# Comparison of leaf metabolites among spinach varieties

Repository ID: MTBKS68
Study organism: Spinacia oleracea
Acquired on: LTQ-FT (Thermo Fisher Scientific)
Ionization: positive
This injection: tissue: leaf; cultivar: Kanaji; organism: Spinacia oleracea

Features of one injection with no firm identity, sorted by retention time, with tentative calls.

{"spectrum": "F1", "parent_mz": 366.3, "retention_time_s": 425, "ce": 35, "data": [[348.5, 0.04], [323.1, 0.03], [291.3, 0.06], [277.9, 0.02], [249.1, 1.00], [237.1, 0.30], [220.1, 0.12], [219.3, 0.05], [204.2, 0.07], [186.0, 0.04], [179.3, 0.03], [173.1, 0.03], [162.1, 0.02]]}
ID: Best ion formula, uncertain: C18H40NO6+. This spectrum alone may not be enough to confirm it.

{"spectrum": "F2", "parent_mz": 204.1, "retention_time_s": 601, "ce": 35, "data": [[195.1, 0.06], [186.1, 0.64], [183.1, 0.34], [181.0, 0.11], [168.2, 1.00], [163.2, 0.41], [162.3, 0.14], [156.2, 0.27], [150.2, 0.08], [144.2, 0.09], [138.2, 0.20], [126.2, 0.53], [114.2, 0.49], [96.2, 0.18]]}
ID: Best ion formula, uncertain: C8H14NO5+. This spectrum alone may not be enough to confirm it.

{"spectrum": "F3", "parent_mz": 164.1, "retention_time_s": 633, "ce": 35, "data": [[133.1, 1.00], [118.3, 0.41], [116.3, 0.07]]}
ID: Best ion formula, uncertain: C6H14NO2S+. This spectrum alone may not be enough to confirm it.
